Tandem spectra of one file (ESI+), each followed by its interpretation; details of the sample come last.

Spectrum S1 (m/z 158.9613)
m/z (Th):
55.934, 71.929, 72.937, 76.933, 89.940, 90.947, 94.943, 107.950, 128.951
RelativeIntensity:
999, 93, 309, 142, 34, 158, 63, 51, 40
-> Likely inorganic or metal-containing ion. RT 454 s.

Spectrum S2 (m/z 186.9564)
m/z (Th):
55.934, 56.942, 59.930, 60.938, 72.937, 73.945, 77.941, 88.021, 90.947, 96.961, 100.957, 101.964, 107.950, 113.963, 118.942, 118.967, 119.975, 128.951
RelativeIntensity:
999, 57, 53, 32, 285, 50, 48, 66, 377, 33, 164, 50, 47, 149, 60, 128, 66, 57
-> Likely inorganic or metal-containing ion. RT 454 s.

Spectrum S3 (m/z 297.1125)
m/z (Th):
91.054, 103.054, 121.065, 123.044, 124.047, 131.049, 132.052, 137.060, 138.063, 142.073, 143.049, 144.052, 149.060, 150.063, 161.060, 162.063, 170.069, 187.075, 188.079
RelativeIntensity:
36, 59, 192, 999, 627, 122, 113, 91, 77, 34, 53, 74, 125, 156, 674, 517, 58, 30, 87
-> C18H17O4+; most likely C18H16O4 as [M+H]+. No structure assigned. A better scan would help confirm this. RT 454 s.
Assigned peaks: 161.060 C10H9O2+ | 149.060 C9H9O2+ | 143.049 C10H7O+ | 137.060 C8H9O2+ | 131.049 C9H7O+ | 123.044 C7H7O2+ | 121.065 C8H9O+ | 103.054 C8H7+

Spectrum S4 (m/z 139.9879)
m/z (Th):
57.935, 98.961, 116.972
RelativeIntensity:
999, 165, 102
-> Likely inorganic or metal-containing ion. RT 455 s.

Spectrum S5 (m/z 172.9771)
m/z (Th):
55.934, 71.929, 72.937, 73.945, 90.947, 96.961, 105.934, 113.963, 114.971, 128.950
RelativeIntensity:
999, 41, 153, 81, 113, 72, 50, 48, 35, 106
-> Likely inorganic or metal-containing ion. RT 455 s.

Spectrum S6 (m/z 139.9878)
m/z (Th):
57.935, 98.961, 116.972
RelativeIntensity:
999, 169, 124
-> Likely inorganic or metal-containing ion. RT 458 s.

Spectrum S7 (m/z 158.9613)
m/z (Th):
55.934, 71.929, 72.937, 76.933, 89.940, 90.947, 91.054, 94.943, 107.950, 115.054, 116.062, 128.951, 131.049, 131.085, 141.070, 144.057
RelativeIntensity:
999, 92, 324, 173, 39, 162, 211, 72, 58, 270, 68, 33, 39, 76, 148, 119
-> Likely inorganic or metal-containing ion. RT 459 s.

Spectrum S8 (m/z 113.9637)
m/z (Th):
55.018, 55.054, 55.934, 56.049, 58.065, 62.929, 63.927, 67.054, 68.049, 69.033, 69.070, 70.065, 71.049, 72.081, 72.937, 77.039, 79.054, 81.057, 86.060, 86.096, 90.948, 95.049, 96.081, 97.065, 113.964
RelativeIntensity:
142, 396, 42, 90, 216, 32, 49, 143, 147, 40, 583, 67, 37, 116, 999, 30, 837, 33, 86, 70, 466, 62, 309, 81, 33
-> Reads as iron adduct ion (FeC2H4NO+). A better scan would help confirm this. RT 459 s.

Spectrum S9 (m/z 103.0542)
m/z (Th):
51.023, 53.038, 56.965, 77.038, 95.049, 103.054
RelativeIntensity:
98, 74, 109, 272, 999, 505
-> Ion formula C8H7+; adduct and structure open. Much of the strong signal is not assigned to this ion. RT 460 s.

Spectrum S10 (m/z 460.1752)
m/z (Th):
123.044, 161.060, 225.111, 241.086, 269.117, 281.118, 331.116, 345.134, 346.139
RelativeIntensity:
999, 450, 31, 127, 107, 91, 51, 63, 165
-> Ion formula probably C27H26NO6+. RT 462 s.
Assigned peaks: 281.118 C18H17O3+ | 269.117 C17H17O3+ | 241.086 C15H13O3+ | 161.060 C10H9O2+ | 123.044 C7H7O2+

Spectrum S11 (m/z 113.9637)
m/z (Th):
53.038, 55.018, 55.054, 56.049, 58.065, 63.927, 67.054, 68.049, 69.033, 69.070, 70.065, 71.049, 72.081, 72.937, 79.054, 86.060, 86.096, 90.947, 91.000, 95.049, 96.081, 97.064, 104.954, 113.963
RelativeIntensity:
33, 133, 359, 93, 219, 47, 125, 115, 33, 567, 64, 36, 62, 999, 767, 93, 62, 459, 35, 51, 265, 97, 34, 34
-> Reads as iron adduct ion (FeC2H4NO+). A better scan would help confirm this. RT 462 s.

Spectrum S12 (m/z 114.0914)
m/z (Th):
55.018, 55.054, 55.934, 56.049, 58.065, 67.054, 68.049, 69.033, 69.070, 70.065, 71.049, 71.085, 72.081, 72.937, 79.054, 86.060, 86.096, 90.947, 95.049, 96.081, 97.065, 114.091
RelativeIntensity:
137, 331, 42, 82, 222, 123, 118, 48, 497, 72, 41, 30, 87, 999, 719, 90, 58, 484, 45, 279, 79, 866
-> C6H12NO+; most likely C6H11NO as [M+H]+. No structure assigned. RT 463 s.
Assigned peaks: 114.091 precursor | 97.065 C6H9O+ loss of NH3 | 96.081 C6H10N+ loss of H2O | 86.096 C5H12N+ loss of CO | 86.060 C4H8NO+ loss of C2H4 | 79.054 C6H7+ loss of H2O + NH3 | 72.081 C4H10N+ loss of C2H2O | 71.049 C4H7O+ loss of C2H5N | 70.065 C4H8N+ loss of C2H4O | 69.070 C5H9+ loss of CH3NO | 69.033 C4H5O+ loss of C2H7N | 68.049 C4H6N+ loss of C2H6O | 67.054 C5H7+ loss of CH5NO | 58.065 C3H8N+ loss of C3H4O | 56.049 C3H6N+ loss of C3H6O | 55.054 C4H7+ loss of C2H5NO | 55.018 C3H3O+ loss of C3H9N
Candidates, with the chance of each: Caprolactam, OC1=NCCCCC1 as [M+H]+: 12% | Aminocaproic acid, NCCCCCC(=O)O as [M+H-H2O]+: 4% | Leucine, CC(C)CC(N)C(=O)O as [M+H-H2O]+: 4% | 3-iminohexan-2-one, CCCC(=N)C(C)=O as [M+H]+: 3% | none of these: 77%

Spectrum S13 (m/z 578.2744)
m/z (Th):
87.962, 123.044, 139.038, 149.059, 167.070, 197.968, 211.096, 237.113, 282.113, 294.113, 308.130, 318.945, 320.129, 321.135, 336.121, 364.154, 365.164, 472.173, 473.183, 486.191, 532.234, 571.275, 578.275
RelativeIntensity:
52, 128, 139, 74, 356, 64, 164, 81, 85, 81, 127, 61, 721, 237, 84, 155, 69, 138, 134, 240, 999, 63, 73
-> By mass alone: 139.038 C7H7O3+, 123.044 C7H7O2+. RT 464 s.

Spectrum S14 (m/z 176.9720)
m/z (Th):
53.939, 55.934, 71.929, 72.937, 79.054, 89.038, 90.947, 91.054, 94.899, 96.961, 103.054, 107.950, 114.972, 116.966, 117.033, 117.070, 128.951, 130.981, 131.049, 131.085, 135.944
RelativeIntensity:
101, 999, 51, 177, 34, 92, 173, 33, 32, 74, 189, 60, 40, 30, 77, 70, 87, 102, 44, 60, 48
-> Likely inorganic or metal-containing ion. RT 465 s.

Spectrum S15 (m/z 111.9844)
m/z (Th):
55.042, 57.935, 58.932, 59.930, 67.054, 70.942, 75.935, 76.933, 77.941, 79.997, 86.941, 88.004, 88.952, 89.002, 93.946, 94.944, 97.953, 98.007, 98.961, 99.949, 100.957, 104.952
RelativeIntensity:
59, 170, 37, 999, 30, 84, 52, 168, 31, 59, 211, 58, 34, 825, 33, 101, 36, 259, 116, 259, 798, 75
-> Likely inorganic or metal-containing ion. RT 465 s.

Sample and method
Source: Piper
Mass spectrometer: Orbitrap ID-X
Preparation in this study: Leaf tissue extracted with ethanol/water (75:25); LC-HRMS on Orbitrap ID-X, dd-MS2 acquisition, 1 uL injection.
Sample: material: leaf; method: LC-HRMS Orbitrap ID-X, dd-MS2, 1 uL injection; extract: ethanol/water 75:25
Study: Piper Plants LC-HRMS Screening
Tags: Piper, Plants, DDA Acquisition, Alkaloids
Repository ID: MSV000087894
